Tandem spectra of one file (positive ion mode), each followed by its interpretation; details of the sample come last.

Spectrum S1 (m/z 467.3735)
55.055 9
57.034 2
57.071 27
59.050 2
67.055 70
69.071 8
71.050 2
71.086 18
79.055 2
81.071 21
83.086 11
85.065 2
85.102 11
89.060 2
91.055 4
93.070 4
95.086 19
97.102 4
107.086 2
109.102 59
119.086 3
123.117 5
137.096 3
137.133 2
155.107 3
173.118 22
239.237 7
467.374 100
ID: Best ion formula, uncertain: C28H51O5+. Estimated probability 0.81. Collision energy 27.5.
Annotated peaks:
55.055: C4H7+
57.071: C4H9+
67.055: C5H7+
69.071: C5H9+
71.086: C5H11+
81.071: C6H9+
83.086: C6H11+
85.102: C6H13+
91.055: C7H7+
93.070: C7H9+
95.086: C7H11+
97.102: C7H13+
109.102: C8H13+
119.086: C9H11+
123.117: C9H15+
155.107: C9H15O2+
173.118: C9H17O3+
239.237: C16H31O+
467.374: precursor

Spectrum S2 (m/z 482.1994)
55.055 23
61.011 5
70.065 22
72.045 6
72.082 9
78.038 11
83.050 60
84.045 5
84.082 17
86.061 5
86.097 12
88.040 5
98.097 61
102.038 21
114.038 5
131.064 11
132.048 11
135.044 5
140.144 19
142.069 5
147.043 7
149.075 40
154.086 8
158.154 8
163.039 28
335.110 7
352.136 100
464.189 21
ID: C19H36N3O7S2+; most likely C19H35N3O7S2 as [M+H]+. No structure assigned. Estimated probability 0.79. Collision energy 27.5.
Annotated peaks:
55.055: C4H7+
61.011: C2H5S+
70.065: C4H8N+
72.045: C3H6NO+
72.082: C4H10N+
78.038: C2H8NS+
83.050: C5H7O+
84.045: C4H6NO+
84.082: C5H10N+
86.061: C4H8NO+
86.097: C5H12N+
88.040: C3H6NO2+
98.097: C6H12N+
102.038: C4H8NS+
114.038: C5H8NS+
131.064: C5H11N2S+
132.048: C5H10NOS+
135.044: C8H7O2+
140.144: C9H18N+
142.069: C7H12NS+
149.075: C5H13N2OS+
154.086: C8H12NO2+
158.154: C9H20NO+
163.039: C9H7O3+
335.110: C13H23N2O4S2+
352.136: C13H26N3O4S2+
464.189: C19H34N3O6S2+ (H2O lost)

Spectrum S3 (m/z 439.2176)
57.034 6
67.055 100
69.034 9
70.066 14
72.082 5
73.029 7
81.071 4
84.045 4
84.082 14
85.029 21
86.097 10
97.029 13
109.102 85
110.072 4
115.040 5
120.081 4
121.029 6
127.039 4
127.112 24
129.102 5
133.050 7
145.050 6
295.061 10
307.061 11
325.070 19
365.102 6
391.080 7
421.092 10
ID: Small ions: 127.112 C8H15O+, 115.040 C5H7O3+, 109.102 C8H13+, 97.029 C5H5O2+, 86.097 C5H12N+, 85.029 C4H5O2+, 84.082 C5H10N+. No confident formula. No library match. Collision energy 27.5.

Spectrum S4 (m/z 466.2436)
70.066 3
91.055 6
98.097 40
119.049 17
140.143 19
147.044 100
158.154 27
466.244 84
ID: Best ion formula, uncertain: C24H36NO8+. Estimated probability 0.89. Collision energy 27.5.
Annotated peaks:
91.055: C7H7+
98.097: C6H12N+
119.049: C8H7O+
140.143: C9H18N+
147.044: C9H7O2+
158.154: C9H20NO+
466.244: precursor

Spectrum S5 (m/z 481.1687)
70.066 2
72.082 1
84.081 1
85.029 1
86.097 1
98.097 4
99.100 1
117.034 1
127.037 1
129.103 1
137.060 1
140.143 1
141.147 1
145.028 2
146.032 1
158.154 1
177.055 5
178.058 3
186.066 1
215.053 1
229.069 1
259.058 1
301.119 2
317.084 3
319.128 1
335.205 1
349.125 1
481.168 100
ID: Small ions: 158.154 C9H20NO+, 140.143 C9H18N+, 129.103 C6H13N2O+, 98.097 C6H12N+, 86.097 C5H12N+, 85.029 C4H5O2+, 84.081 C5H10N+, 72.082 C4H10N+. No confident formula. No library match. Collision energy 27.5.

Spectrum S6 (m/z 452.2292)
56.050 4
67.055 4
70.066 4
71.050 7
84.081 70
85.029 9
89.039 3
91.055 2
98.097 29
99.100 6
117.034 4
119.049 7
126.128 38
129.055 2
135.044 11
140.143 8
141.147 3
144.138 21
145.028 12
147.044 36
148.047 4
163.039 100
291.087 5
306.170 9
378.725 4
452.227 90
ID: Small ions: 144.138 C8H18NO+, 140.143 C9H18N+, 126.128 C8H16N+, 98.097 C6H12N+, 85.029 C4H5O2+, 84.081 C5H10N+. Tentative formulas, best first: C23H34NO8+ (score 0.12, explains 79%); C24H38NO3S2+ (score 0.11, explains 80%). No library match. Collision energy 27.5.

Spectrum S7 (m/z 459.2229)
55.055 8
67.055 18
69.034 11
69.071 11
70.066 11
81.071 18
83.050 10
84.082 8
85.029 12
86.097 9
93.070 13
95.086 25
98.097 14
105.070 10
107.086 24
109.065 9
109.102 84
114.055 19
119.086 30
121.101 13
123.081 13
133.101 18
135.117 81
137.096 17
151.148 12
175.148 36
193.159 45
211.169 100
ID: Losses from the precursor: C12H20O10 to 135.117. Small ions: 151.148 C11H19+, 137.096 C9H13O+, 135.117 C10H15+, 133.101 C10H13+, 123.081 C8H11O+, 121.101 C9H13+, 119.086 C9H11+, 114.055 C5H8NO2+, 109.102 C8H13+, 109.065 C7H9O+, 107.086 C8H11+, 105.070 C8H9+, 98.097 C6H12N+, 95.086 C7H11+, 93.070 C7H9+, 86.097 C5H12N+, 85.029 C4H5O2+, 83.050 C5H7O+, 81.071 C6H9+. No confident formula. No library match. Collision energy 27.5.

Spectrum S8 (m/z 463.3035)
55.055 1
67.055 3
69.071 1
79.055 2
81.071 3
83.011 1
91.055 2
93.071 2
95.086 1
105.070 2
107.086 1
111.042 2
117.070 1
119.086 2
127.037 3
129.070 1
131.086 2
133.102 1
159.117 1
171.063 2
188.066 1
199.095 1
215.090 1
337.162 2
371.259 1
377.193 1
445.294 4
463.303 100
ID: Best ion formula, uncertain: C25H44NaO6+. Estimated probability 0.59. Collision energy 27.5.
Annotated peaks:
55.055: C4H7+
67.055: C5H7+
69.071: C5H9+
79.055: C6H7+
81.071: C6H9+
83.011: C2H4NaO2+
91.055: C7H7+
93.071: C7H9+
95.086: C7H11+
105.070: C8H9+
107.086: C8H11+
111.042: C4H8NaO2+
117.070: C9H9+
119.086: C9H11+
127.037: C4H8NaO3+
129.070: C10H9+
131.086: C10H11+
133.102: C10H13+
159.117: C12H15+
171.063: C6H12NaO4+
199.095: C8H16NaO4+
215.090: C8H16NaO5+
371.259: C24H35O3+ (CH9NaO3 lost)
445.294: C25H42NaO5+ (H2O lost)
463.303: precursor

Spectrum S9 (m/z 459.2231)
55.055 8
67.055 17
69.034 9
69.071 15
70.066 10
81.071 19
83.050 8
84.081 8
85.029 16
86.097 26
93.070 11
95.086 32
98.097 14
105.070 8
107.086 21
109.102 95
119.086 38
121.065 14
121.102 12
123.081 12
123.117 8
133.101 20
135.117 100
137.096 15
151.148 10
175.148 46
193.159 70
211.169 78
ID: Losses from the precursor: C12H20O10 to 135.117. Small ions: 151.148 C11H19+, 137.096 C9H13O+, 135.117 C10H15+, 133.101 C10H13+, 123.117 C9H15+, 123.081 C8H11O+, 121.102 C9H13+, 121.065 C8H9O+, 119.086 C9H11+, 109.102 C8H13+, 107.086 C8H11+, 105.070 C8H9+, 98.097 C6H12N+, 95.086 C7H11+, 93.070 C7H9+, 86.097 C5H12N+, 85.029 C4H5O2+, 84.081 C5H10N+, 83.050 C5H7O+, 81.071 C6H9+. No confident formula. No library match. Collision energy 27.5.

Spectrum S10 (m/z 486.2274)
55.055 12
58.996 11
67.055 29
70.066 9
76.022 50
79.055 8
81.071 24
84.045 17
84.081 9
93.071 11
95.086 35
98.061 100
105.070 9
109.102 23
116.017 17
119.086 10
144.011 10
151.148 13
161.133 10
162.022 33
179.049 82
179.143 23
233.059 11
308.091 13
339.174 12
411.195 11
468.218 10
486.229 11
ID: C22H36N3O7S+; most likely C22H35N3O7S as [M+H]+. No structure assigned. Likely class: Carboxylic acids and derivatives. Estimated probability 0.88. Collision energy 27.5.
Annotated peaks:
55.055: C4H7+
58.996: C2H3S+
67.055: C5H7+
70.066: C4H8N+
76.022: C2H6NS+
79.055: C6H7+
81.071: C6H9+
84.045: C4H6NO+
84.081: C5H10N+
93.071: C7H9+
95.086: C7H11+
98.061: C5H8NO+
105.070: C8H9+
109.102: C8H13+
116.017: C4H6NOS+
119.086: C9H11+
144.011: C5H6NO2S+
151.148: C11H19+
161.133: C12H17+
162.022: C5H8NO3S+
179.049: C5H11N2O3S+
179.143: C12H19O+
233.059: C8H13N2O4S+
308.091: C10H18N3O6S+
339.174: C17H27N2O3S+
468.218: C22H34N3O6S+ (H2O lost)
486.229: precursor
Possible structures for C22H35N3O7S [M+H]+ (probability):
CCCCCCCC=CC=CC(=O)NC(CCC(=O)NC(CS)C(=O)NCC(=O)O)C(=O)O (in silico) (0.11)
CCCCCC=CC=CC(CC=O)SCC(NC(=O)CCC(N)C(=O)O)C(=O)NCC(=O)O (in silico) (0.03)
none of these (0.86)

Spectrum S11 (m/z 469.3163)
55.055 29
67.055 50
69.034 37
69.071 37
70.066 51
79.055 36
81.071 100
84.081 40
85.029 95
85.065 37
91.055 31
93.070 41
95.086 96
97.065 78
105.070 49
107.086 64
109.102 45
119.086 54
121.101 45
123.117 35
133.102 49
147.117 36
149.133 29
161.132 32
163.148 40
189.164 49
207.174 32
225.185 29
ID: Small ions: 163.148 C12H19+, 149.133 C11H17+, 147.117 C11H15+, 133.102 C10H13+, 123.117 C9H15+, 121.101 C9H13+, 119.086 C9H11+, 109.102 C8H13+, 107.086 C8H11+, 105.070 C8H9+, 97.065 C6H9O+, 95.086 C7H11+, 93.070 C7H9+, 91.055 C7H7+, 85.065 C5H9O+, 85.029 C4H5O2+, 84.081 C5H10N+, 81.071 C6H9+, 79.055 C6H7+, 70.066 C4H8N+. No confident formula. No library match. Collision energy 27.5.

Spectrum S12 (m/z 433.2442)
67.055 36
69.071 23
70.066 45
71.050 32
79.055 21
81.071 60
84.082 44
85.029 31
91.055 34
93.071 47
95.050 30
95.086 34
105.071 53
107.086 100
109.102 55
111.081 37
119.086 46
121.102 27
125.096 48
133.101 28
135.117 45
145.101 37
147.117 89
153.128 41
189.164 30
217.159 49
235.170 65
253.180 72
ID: Small ions: 153.128 C10H17O+, 147.117 C11H15+, 145.101 C11H13+, 135.117 C10H15+, 133.101 C10H13+, 125.096 C8H13O+, 121.102 C9H13+, 119.086 C9H11+, 111.081 C7H11O+, 109.102 C8H13+, 107.086 C8H11+, 105.071 C8H9+, 95.086 C7H11+, 95.050 C6H7O+, 93.071 C7H9+, 91.055 C7H7+, 85.029 C4H5O2+, 84.082 C5H10N+, 81.071 C6H9+. Tentative formulas, best first: C22H33N4O5+ (score 0.12, explains 91%). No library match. Collision energy 27.5.

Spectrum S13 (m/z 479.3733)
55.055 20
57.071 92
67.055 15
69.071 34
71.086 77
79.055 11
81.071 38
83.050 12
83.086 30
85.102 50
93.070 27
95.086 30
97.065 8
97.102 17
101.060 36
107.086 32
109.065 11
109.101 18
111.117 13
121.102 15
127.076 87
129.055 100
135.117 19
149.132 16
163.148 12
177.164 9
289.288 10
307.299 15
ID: Small ions: 163.148 C12H19+, 149.132 C11H17+, 135.117 C10H15+, 129.055 C6H9O3+, 127.076 C7H11O2+, 121.102 C9H13+, 111.117 C8H15+, 109.101 C8H13+, 109.065 C7H9O+, 107.086 C8H11+, 101.060 C5H9O2+, 97.102 C7H13+, 97.065 C6H9O+, 95.086 C7H11+, 93.070 C7H9+, 85.102 C6H13+, 83.086 C6H11+, 83.050 C5H7O+, 81.071 C6H9+, 67.055 C5H7+. No confident formula. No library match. Collision energy 27.5.

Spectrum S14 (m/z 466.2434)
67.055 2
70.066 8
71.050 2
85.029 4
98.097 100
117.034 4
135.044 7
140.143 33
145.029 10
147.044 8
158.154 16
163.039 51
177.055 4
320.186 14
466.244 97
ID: Losses from the precursor: C6H10O4 to 320.186. Tentative formulas, best first: C24H36NO8+ (score 0.83, explains 83%). Assuming C24H36NO8+: assigned ions: 177.055 C10H9O3+, 163.039 C9H7O3+, 158.154 C9H20NO+, 147.044 C9H7O2+, 145.029 C9H5O2+, 135.044 C8H7O2+. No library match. Collision energy 27.5.

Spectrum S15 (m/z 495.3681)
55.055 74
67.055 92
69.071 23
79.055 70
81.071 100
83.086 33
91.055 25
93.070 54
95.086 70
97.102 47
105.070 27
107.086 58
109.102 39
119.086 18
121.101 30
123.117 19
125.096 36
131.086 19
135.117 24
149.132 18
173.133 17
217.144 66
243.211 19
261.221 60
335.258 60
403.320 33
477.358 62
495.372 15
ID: Best ion formula, uncertain: C29H51O6+. Collision energy 27.5.
Annotated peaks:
55.055: C4H7+
67.055: C5H7+
69.071: C5H9+
79.055: C6H7+
81.071: C6H9+
83.086: C6H11+
91.055: C7H7+
93.070: C7H9+
95.086: C7H11+
97.102: C7H13+
105.070: C8H9+
107.086: C8H11+
109.102: C8H13+
119.086: C9H11+
121.101: C9H13+
123.117: C9H15+
125.096: C8H13O+
131.086: C10H11+
135.117: C10H15+
149.132: C11H17+
173.133: C13H17+
217.144: C11H21O4+
243.211: C18H27+
261.221: C18H29O+
477.358: C29H49O5+ (H2O lost)
495.372: precursor

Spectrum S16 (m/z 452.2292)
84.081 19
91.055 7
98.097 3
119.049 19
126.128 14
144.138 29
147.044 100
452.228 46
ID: Best ion formula, uncertain: C23H34NO8+. Estimated probability 0.51. Collision energy 27.5.
Annotated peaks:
84.081: C5H10N+
91.055: C7H7+
119.049: C8H7O+
126.128: C8H16N+
144.138: C8H18NO+
147.044: C9H7O2+
452.228: precursor

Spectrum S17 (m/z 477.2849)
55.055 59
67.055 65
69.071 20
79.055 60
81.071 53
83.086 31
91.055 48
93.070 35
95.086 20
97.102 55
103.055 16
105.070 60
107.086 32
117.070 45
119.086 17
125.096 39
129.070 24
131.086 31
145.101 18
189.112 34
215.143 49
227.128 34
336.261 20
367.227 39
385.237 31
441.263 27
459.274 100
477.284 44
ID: The ion is C27H41O7+. Estimated probability 0.95. Collision energy 27.5.
Annotated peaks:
55.055: C4H7+
67.055: C5H7+
69.071: C5H9+
79.055: C6H7+
81.071: C6H9+
83.086: C6H11+
91.055: C7H7+
93.070: C7H9+
95.086: C7H11+
97.102: C7H13+
103.055: C8H7+
105.070: C8H9+
107.086: C8H11+
117.070: C9H9+
119.086: C9H11+
125.096: C8H13O+
129.070: C10H9+
131.086: C10H11+
145.101: C11H13+
189.112: C9H17O4+
215.143: C15H19O+
227.128: C12H19O4+
367.227: C24H31O3+
477.284: precursor

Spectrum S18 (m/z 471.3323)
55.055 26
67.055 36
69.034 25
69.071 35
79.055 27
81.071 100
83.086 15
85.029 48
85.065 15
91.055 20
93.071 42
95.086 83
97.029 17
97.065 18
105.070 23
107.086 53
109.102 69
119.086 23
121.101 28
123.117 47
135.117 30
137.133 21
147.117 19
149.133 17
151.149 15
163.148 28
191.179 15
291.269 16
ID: Losses from the precursor: C6H12O6 to 291.269. Tentative formulas, best first: C26H47O7+ (score 0.65, explains 82%). If right, neutral C26H46O7, [M+H]+. Assuming C26H47O7+: assigned ions: 291.269 C20H35O+, 191.179 C14H23+, 163.148 C12H19+, 151.149 C11H19+, 149.133 C11H17+, 147.117 C11H15+, 137.133 C10H17+, 135.117 C10H15+, 123.117 C9H15+, 121.101 C9H13+, 119.086 C9H11+, 109.102 C8H13+, 107.086 C8H11+, 105.070 C8H9+, 97.065 C6H9O+, 97.029 C5H5O2+, 95.086 C7H11+, 93.071 C7H9+, 91.055 C7H7+, 85.065 C5H9O+, 85.029 C4H5O2+, 83.086 C6H11+, 81.071 C6H9+, 79.055 C6H7+, 69.071 C5H9+, 69.034 C4H5O+, 67.055 C5H7+, 55.055 C4H7+. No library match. Collision energy 27.5.

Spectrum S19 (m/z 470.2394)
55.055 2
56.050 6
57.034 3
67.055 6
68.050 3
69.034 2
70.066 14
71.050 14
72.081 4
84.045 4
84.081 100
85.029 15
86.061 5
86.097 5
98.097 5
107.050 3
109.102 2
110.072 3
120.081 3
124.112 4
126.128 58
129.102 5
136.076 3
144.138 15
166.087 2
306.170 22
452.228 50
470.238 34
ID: Tentative formulas, best first: C23H36NO9+ (score 0.87, explains 77%). If right, neutral C23H35NO9, [M+H]+. Assuming C23H36NO9+: peaks explained: 452.228 C23H34NO8+, 306.170 C17H24NO4+, 144.138 C8H18NO+, 126.128 C8H16N+, 124.112 C8H14N+, 98.097 C6H12N+, 86.097 C5H12N+, 86.061 C4H8NO+, 85.029 C4H5O2+, 84.081 C5H10N+, 84.045 C4H6NO+, 71.050 C4H7O+, 70.066 C4H8N+, 67.055 C5H7+, 56.050 C3H6N+. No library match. Collision energy 27.5.

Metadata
Study organism: Sedum alfredii
Acquired on: Q Exactive
Data set: Reference metabolome of Sedum alfredii, several tissues, redundant spectra removed
